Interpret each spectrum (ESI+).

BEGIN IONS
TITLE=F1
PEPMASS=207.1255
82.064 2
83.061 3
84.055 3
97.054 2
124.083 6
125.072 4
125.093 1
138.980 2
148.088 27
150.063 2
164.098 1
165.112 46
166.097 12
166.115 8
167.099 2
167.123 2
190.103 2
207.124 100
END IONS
Fragments with one fitting formula: 125.072 C6H9N2O+. Observed at 8.7 min.

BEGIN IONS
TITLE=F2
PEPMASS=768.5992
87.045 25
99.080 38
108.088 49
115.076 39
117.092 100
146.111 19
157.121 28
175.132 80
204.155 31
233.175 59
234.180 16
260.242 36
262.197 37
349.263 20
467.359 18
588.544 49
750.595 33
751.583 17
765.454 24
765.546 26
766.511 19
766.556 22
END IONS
Ion formula C44H82NO9+; adduct and structure open. A better scan would help confirm this. Observed at 8.6 min.

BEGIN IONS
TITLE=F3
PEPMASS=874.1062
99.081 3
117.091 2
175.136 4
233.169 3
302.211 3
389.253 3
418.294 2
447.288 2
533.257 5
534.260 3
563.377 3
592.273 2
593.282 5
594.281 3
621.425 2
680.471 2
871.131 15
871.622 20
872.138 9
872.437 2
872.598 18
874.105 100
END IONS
Fragments with one fitting formula: 117.091 C6H13O2+, 99.081 C6H11O+. Observed at 9.1 min.

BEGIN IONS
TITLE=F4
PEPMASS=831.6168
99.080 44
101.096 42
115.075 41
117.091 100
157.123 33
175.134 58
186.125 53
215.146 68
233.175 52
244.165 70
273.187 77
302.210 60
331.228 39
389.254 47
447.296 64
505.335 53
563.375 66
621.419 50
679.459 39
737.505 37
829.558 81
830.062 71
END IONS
Fragments with one fitting formula: 157.123 C9H17O2+. Observed at 9.0 min.

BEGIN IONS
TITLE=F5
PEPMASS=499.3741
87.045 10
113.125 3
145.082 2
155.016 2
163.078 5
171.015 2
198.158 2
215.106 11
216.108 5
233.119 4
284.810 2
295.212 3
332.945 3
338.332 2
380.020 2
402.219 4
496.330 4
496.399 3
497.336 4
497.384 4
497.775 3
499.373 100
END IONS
Best ion formula, uncertain: C30H52NaO4+. A better scan would help confirm this. Observed at 9.1 min.

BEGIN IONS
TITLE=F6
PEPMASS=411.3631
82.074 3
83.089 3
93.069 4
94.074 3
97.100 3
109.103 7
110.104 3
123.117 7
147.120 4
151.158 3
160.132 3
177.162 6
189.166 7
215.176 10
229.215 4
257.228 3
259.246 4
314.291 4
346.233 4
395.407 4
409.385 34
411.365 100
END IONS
Fragments with one fitting formula: 123.117 C9H15+, 93.069 C7H9+. Observed at 9.2 min.

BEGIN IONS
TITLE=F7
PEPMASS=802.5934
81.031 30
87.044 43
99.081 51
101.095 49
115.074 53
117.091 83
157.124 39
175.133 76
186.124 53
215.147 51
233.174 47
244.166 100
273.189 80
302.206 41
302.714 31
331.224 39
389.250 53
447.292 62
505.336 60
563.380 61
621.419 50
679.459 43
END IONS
Fragments with one fitting formula: 99.081 C6H11O+, 87.044 C4H7O2+. Observed at 8.8 min.

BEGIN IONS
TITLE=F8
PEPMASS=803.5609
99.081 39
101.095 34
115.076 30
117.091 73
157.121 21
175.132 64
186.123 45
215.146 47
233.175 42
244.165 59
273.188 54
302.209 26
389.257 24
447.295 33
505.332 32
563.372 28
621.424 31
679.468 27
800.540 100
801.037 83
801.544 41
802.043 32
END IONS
Fragments with one fitting formula: 99.081 C6H11O+. Observed at 8.8 min.

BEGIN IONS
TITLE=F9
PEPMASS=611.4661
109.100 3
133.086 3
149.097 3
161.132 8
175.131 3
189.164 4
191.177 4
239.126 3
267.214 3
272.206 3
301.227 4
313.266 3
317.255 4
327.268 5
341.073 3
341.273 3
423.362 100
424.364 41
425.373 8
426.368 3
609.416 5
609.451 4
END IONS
C39H63O5+; most likely C39H62O5 as [M+H]+. No structure assigned. Likely class: Prenol lipids. A better scan would help confirm this. (p = 0.81). Observed at 8.7 min.
Assigned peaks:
423.362: C30H47O+ (C9H16O4 lost)
327.268: C23H35O+
161.132: C12H17+

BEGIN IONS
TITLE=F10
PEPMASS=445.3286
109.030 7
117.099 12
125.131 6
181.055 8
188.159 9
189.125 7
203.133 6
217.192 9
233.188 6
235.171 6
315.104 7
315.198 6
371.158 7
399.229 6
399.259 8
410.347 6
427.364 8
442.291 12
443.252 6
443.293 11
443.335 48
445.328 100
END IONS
No annotation. Observed at 8.8 min.

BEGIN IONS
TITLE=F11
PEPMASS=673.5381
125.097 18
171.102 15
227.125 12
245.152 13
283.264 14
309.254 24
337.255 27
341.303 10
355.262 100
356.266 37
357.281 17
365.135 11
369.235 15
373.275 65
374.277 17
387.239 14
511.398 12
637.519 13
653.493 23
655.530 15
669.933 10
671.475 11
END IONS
C42H73O6+; most likely C42H72O6 as [M+H]+. No structure assigned. Likely class: Steroids and steroid derivatives. A better scan would help confirm this. (p = 0.91). Observed at 8.6 min.
Assigned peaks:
655.530: C42H71O5+ (H2O lost)
637.519: C42H69O4+ (2 H2O lost)
511.398: C30H55O6+ (C12H18 lost)
373.275: C24H37O3+
355.262: C24H35O2+
341.303: C21H41O3+
283.264: C18H35O2+
245.152: C16H21O2+
171.102: C9H15O3+

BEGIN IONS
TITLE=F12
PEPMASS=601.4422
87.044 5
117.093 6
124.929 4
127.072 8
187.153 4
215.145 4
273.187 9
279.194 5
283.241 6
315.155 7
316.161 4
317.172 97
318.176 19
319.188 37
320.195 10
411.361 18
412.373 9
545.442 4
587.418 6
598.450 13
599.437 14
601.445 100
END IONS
Best ion formula, uncertain: C37H61O6+. A better scan would help confirm this. Observed at 9.2 min.

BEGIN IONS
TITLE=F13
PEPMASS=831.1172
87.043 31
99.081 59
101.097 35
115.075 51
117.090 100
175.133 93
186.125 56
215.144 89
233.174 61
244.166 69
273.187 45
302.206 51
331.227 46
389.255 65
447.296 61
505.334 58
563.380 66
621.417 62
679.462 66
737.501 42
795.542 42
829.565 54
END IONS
Fragments with one fitting formula: 101.097 C6H13O+, 99.081 C6H11O+, 87.043 C4H7O2+. Observed at 9.0 min.

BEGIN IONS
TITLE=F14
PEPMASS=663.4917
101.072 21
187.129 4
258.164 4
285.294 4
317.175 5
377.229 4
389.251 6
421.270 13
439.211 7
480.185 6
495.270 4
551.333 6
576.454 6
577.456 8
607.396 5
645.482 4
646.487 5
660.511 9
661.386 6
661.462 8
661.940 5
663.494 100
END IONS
Best ion formula, uncertain: C36H68N2NaO7+. A better scan would help confirm this. Observed at 9.2 min.

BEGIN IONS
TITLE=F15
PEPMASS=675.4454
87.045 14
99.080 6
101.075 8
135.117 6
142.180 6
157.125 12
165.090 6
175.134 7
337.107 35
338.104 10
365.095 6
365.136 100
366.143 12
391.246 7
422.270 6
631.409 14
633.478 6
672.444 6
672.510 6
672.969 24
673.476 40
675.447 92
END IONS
Fragments with one fitting formula: 135.117 C10H15+, 99.080 C6H11O+, 87.045 C4H7O2+. Observed at 8.8 min.

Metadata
Organism: Homo sapiens
Mass spectrometer: maXis
Study design: Stool samples from people who do or do not consume fermented foods were analysed by untargeted LC-MS/MS to find metabolites linked to fermented food consumption. Samples come from a 4-week longitudinal cohort.
Material: feces
Data set: Danone fermentation study
